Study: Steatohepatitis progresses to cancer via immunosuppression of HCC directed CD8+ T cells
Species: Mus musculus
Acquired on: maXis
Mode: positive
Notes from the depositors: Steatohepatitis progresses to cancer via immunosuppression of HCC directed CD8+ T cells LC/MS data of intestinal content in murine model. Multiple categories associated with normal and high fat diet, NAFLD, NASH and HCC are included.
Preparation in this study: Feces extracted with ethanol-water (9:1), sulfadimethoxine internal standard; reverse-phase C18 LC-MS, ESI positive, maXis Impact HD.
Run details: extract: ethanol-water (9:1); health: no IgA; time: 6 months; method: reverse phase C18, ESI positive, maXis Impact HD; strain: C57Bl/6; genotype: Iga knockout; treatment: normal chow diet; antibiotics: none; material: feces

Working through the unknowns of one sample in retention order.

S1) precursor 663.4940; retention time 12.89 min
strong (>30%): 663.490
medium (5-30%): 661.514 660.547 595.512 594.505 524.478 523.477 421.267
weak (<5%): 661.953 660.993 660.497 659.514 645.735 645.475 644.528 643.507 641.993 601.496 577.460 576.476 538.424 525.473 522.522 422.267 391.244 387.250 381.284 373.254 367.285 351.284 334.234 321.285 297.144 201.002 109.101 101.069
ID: Ion formula C36H68N2NaO7+; adduct and structure open. This ion alone may not settle the call.

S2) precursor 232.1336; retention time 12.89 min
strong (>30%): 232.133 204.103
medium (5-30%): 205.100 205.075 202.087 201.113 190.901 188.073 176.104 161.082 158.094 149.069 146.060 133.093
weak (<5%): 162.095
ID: Ion formula C14H18NO2+; adduct and structure open. This scan alone may not settle the call.

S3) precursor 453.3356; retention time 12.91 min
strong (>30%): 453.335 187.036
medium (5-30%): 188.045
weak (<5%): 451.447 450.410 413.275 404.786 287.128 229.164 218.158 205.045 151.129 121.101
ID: Best ion formula, uncertain: C30H45O3+. This scan alone may not settle the call.

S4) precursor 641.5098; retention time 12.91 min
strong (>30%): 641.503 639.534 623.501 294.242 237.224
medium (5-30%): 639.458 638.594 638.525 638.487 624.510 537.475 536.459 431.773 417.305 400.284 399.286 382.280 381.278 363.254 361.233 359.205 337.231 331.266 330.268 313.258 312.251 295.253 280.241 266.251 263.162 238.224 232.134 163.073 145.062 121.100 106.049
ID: By mass alone: 121.100 C9H13+, 106.049 C3H8NO3+.

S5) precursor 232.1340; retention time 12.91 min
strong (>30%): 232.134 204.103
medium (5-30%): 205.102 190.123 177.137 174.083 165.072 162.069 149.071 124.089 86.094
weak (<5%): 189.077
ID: Best ion formula, uncertain: C14H18NO2+.

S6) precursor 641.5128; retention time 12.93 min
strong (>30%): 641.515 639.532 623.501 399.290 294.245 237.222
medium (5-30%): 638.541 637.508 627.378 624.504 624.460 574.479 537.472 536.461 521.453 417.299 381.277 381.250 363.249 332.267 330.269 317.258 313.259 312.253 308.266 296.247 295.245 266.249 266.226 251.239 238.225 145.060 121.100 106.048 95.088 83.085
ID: Ion formula C36H69N2O7+; adduct and structure open.

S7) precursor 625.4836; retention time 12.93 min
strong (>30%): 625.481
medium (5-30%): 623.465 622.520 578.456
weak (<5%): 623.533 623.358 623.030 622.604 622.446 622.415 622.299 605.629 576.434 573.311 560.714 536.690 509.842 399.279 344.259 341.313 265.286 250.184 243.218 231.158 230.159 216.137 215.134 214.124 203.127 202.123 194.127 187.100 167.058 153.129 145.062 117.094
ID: Best ion formula, uncertain: C38H66NaO5+. This ion alone may not settle the call.

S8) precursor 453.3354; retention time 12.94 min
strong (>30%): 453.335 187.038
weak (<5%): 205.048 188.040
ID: Best ion formula, uncertain: C28H46NaO3+.

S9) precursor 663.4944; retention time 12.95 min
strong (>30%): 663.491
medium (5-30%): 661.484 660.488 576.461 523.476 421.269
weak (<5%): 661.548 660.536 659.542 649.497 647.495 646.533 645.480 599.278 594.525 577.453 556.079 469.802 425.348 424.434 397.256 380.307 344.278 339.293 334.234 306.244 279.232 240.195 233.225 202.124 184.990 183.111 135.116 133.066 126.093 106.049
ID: Ion formula C36H68N2NaO7+; adduct and structure open. This ion alone may not settle the call.

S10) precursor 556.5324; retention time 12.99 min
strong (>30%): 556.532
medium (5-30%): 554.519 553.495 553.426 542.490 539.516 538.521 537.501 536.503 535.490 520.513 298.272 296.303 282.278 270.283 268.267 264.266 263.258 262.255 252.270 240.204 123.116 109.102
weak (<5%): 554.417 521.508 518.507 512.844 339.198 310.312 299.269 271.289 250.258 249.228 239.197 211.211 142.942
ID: Best ion formula, uncertain: C34H70NO4+.

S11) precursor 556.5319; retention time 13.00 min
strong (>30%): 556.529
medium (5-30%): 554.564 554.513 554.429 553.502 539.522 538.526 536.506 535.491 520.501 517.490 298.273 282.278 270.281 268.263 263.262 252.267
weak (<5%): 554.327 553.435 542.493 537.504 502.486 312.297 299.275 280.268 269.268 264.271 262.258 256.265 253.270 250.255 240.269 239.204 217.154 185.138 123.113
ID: Best ion formula, uncertain: C34H70NO4+.

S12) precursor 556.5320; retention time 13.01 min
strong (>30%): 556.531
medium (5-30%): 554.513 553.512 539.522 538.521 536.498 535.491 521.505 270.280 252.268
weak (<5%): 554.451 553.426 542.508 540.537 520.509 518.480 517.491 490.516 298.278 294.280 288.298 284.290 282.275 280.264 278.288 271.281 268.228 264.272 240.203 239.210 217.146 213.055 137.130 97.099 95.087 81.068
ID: Ion formula C34H70NO4+; adduct and structure open.

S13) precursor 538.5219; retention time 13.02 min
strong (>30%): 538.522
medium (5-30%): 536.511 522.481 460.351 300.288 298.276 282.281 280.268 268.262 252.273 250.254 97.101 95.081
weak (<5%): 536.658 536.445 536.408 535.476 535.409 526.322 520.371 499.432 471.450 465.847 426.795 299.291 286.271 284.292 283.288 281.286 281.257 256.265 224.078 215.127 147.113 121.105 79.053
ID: By mass alone: 147.113 C6H15N2O2+, 97.101 C7H13+.

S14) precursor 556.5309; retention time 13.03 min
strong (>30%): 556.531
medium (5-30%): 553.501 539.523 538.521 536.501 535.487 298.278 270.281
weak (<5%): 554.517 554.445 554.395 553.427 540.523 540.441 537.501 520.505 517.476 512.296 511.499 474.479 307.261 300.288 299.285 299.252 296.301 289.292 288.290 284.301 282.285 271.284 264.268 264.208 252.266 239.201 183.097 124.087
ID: Ion C34H70NO4+, likely [M+H]+ of C34H69NO4; structure open.

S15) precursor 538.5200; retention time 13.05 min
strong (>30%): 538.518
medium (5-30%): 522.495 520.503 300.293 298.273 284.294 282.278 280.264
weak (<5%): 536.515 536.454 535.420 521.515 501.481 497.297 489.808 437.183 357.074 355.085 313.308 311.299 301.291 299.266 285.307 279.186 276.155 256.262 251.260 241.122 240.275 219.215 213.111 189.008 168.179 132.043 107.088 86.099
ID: Best ion formula, uncertain: C34H68NO3+.

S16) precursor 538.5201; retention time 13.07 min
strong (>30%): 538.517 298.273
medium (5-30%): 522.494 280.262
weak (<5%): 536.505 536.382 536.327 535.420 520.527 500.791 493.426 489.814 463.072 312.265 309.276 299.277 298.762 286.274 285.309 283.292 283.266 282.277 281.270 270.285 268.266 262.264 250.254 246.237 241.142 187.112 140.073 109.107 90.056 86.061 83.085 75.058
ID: Best ion formula, uncertain: C34H68NO3+.
